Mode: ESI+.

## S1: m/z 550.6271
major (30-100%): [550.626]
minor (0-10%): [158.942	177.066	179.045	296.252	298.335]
Likely inorganic or metal-containing ion. A better scan would help confirm this. (p = 0.78). Elutes at 7.2 min.

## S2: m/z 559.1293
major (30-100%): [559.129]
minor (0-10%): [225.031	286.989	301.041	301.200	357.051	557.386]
Best ion formula, uncertain: C26H25ClN6NaO3S+. A better scan would help confirm this. (p = 0.69). Elutes at 6.2 min.
Ranked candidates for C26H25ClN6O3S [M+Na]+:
- N#CCCN(C1CCCC1)S(=O)(=O)c1ccc(Nc2ncc3c(n2)-c2ccc(Cl)cc2NC(=O)C3)cc1: 8%
- [C-]#[N+]CCN(C1CCCC1)S(=O)(=O)c1ccc(Nc2ncc3c(n2)-c2ccc(Cl)cc2NC(=O)C3)cc1: 3%
- other: 89%

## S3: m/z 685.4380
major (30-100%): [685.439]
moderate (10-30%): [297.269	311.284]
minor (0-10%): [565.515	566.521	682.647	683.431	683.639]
Best ion formula, uncertain: C42H63NaO4P+. A better scan would help confirm this. (p = 0.74). Elutes at 6.5 min.

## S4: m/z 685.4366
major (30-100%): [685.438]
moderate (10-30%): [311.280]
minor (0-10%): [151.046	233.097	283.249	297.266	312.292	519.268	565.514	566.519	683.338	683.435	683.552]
Best ion formula, uncertain: C42H63NaO4P+. A better scan would help confirm this. Elutes at 6.7 min.

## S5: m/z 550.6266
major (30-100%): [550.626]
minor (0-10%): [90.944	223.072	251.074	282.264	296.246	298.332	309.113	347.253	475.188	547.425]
Likely inorganic or metal-containing ion. A better scan would help confirm this. (p = 0.78). Elutes at 7.2 min.

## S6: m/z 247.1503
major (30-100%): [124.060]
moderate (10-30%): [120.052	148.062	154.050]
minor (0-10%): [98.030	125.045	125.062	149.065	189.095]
No annotation. Elutes at 6.1 min.

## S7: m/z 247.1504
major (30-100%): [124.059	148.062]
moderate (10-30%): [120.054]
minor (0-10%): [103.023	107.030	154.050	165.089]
Not annotated. Elutes at 6.0 min.

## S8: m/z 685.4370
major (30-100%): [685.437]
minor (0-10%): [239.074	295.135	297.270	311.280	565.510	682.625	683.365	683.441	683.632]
Composition C42H63NaO4P+; not identified further. This ion alone may not settle the call. Elutes at 6.8 min.

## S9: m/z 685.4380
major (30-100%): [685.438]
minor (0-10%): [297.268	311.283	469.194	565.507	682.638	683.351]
Best ion formula, uncertain: C42H63NaO4P+. This ion alone may not settle the call. Elutes at 6.8 min.

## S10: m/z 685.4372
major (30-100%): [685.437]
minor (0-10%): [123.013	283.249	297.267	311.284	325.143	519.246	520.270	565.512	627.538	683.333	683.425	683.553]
Best ion formula, uncertain: C37H67O7P2+. A better scan would help confirm this. Elutes at 7.3 min.

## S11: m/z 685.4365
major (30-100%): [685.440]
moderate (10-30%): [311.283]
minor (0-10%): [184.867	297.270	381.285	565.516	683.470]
[M+Na]+ of C42H63O4P; best candidate, uncertain: Tris(2,4-di-tert-butylphenyl)phosphate, CC(C)(C)c1ccc(OP(=O)(Oc2ccc(C(C)(C)C)cc2C(C)(C)C)Oc2ccc(C(C)(C)C)cc2C(C)(C)C)c(C(C)(C)C)c1. Class: Organic phosphoric acids and derivatives. This ion alone may not settle the call. (p = 0.60). Elutes at 6.5 min.

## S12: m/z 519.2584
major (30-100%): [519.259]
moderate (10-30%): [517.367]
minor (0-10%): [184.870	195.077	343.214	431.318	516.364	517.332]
Best ion formula, uncertain: C27H34F3N4O3+. Elutes at 7.5 min.

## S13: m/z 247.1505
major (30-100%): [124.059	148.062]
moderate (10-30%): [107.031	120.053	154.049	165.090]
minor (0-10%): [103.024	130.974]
No annotation. Elutes at 5.9 min.

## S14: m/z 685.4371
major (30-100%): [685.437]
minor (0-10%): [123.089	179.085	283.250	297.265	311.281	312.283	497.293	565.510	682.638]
Best ion formula, uncertain: C42H63NaO4P+. A better scan would help confirm this. Elutes at 6.7 min.

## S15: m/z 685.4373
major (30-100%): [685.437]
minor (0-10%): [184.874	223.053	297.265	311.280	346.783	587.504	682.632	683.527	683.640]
Best ion formula, uncertain: C42H63NaO4P+. A better scan would help confirm this. Elutes at 6.7 min.

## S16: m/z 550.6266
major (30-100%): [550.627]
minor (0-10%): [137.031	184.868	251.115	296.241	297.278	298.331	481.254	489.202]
Likely inorganic or metal-containing ion. A better scan would help confirm this. (p = 0.78). Elutes at 7.0 min.

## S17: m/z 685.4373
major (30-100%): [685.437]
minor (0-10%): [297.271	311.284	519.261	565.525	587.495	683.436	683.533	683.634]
Composition C42H63NaO4P+; not identified further. This ion alone may not settle the call. Elutes at 6.8 min.

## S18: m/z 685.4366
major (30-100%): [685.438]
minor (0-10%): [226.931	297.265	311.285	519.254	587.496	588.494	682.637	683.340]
Best ion formula, uncertain: C37H67O7P2+. A better scan would help confirm this. Elutes at 7.3 min.

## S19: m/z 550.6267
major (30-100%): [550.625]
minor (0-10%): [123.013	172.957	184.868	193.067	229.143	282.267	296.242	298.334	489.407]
Likely inorganic or metal-containing ion. A better scan would help confirm this. (p = 0.78). Elutes at 7.0 min.

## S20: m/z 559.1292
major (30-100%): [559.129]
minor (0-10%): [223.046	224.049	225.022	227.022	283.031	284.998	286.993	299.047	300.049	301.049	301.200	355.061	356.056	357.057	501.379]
Best ion formula, uncertain: C26H25ClN6NaO3S+. A better scan would help confirm this. (p = 0.69). Elutes at 6.2 min.
Ranked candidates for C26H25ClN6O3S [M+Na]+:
- N#CCCN(C1CCCC1)S(=O)(=O)c1ccc(Nc2ncc3c(n2)-c2ccc(Cl)cc2NC(=O)C3)cc1: 8%
- [C-]#[N+]CCN(C1CCCC1)S(=O)(=O)c1ccc(Nc2ncc3c(n2)-c2ccc(Cl)cc2NC(=O)C3)cc1: 3%
- other: 89%

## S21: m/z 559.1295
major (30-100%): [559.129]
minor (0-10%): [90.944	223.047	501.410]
Best ion formula, uncertain: C26H25ClN6NaO3S+. A better scan would help confirm this. Elutes at 6.2 min.

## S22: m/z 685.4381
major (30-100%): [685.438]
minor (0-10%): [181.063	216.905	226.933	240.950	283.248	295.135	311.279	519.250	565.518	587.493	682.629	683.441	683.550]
Best ion formula, uncertain: C37H67O7P2+. A better scan would help confirm this. Elutes at 7.3 min.

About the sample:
Acquired on: impact HD
Study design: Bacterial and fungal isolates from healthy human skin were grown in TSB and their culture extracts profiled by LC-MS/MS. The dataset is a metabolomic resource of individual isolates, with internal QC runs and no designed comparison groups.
Run type: pooled QC
Project: Human Skin Microbiome Isolates
Keywords: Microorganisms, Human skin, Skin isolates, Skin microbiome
